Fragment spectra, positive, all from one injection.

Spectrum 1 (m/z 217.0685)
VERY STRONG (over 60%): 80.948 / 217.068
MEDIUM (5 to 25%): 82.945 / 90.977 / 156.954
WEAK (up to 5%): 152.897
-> Likely inorganic or metal-containing ion. Confidence 0.80. tR 0.7 min.

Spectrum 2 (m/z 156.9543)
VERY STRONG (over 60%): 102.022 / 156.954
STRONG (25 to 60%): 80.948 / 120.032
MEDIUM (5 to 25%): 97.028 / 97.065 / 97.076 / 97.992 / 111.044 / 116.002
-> Unknown. tR 0.7 min.

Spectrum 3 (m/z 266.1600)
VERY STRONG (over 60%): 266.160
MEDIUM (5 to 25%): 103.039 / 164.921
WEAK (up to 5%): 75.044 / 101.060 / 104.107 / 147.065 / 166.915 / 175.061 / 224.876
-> Best ion formula, uncertain: C11H24NO6+. This ion alone may not settle the call. Confidence 0.57. tR 0.7 min.
Annotated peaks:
- 75.044 C3H7O2+
- 101.060 C5H9O2+
- 103.039 C4H7O3+
- 104.107 C5H14NO+
- 147.065 C6H11O4+
- 266.160 C11H24NO6+ (precursor)

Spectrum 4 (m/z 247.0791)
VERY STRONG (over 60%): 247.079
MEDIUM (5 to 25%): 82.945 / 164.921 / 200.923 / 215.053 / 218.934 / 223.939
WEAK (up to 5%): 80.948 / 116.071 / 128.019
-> Best ion formula, uncertain: C8H16NaO7+. This scan alone may not settle the call. tR 0.7 min.

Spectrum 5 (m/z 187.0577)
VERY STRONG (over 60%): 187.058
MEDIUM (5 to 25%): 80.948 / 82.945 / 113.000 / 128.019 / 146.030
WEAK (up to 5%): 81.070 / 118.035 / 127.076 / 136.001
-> Best ion formula, uncertain: C6H12NaO5+. This scan alone may not settle the call. tR 0.7 min.

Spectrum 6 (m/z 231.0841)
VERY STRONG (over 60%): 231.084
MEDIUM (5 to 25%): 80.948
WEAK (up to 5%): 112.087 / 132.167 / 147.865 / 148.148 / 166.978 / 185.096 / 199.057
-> Ion formula C8H16NaO6+; adduct and structure open. This scan alone may not settle the call. tR 0.8 min.

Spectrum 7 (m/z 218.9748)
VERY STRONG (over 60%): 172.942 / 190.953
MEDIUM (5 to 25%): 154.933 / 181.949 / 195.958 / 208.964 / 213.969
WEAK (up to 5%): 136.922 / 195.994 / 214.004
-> Likely inorganic or metal-containing ion. Confidence 0.80. tR 0.8 min.

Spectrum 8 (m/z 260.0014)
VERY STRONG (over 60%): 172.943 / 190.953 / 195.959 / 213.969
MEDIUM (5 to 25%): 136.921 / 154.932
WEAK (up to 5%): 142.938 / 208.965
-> Likely inorganic or metal-containing ion. Confidence 0.80. tR 0.8 min.

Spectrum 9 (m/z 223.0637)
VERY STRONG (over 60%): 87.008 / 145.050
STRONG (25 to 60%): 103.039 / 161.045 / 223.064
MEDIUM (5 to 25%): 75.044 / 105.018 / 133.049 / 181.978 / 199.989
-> Fragments with one fitting formula: 161.045 C6H9O5+, 145.050 C6H9O4+, 105.018 C3H5O4+, 103.039 C4H7O3+, 87.008 C3H3O3+, 75.044 C3H7O2+. tR 0.8 min.

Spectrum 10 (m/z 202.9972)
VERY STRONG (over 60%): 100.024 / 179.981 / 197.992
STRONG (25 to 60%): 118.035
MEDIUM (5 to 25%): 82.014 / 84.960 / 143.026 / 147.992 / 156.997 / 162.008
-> Probably not a sample metabolite as such: magnesium adduct ion, MgC4H7N2O4S+. Confidence 0.50. tR 0.8 min.

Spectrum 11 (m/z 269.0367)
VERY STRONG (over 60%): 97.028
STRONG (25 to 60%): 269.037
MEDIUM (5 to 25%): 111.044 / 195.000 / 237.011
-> Precursor loses CH4O to 237.011. Tentative formulas, best first: C16H10ClO2+ (score 0.23, explains 74%); C15H10O3P+ (score 0.08, explains 80%). tR 0.8 min.

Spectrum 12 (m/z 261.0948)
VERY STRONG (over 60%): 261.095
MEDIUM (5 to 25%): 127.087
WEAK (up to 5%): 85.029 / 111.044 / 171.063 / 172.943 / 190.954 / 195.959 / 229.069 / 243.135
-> Best ion formula, uncertain: C9H18NaO7+. This scan alone may not settle the call. tR 0.9 min.

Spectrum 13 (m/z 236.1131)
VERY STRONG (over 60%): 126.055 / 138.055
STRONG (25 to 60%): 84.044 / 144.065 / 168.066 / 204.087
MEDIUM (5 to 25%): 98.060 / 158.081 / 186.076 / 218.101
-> Likely Methyl 2-acetamido-2-deoxy-glucopyranoside, COC1OC(CO)C(O)C(O)C1NC(C)=O or a close isomer (C9H17NO6, [M+H]+). Confidence 0.77. tR 0.9 min.
Annotated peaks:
- 84.044 C4H6NO+
- 98.060 C5H8NO+
- 126.055 C6H8NO2+
- 138.055 C7H8NO2+
- 144.065 C6H10NO3+
- 158.081 C7H12NO3+
- 168.066 C8H10NO3+
- 186.076 C8H12NO4+
- 204.087 C8H14NO5+

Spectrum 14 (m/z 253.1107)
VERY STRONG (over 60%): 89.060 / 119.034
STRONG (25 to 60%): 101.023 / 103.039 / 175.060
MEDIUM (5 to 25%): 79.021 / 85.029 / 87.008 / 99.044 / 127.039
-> Fragments with one fitting formula: 119.034 C4H7O4+, 103.039 C4H7O3+, 89.060 C4H9O2+. Commonly read as 89.060 (polyethylene glycol unit), though other structures fit. Tentative formulas, best first: C10H21O5S+ (score 0.39, explains 96%). tR 0.9 min.

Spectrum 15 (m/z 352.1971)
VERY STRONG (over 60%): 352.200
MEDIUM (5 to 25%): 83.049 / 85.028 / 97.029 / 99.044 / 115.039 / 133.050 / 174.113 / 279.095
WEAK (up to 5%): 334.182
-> Tentative formulas, best first: C15H30NO8+ (score 0.63, explains 87%). Under C15H30NO8+: fragments: 174.113 C8H16NO3+, 133.050 C5H9O4+, 115.039 C5H7O3+, 99.044 C5H7O2+, 97.029 C5H5O2+, 85.028 C4H5O2+, 83.049 C5H7O+. tR 0.9 min.

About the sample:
Source given for the study: environmental samples
Acquired on: Q Exactive
Study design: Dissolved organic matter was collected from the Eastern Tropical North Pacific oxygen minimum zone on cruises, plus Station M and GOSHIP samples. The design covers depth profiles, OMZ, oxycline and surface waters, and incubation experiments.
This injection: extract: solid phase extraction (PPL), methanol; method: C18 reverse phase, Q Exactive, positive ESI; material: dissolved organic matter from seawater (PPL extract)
Study: Lab ETNP 2017 and 2018
MassIVE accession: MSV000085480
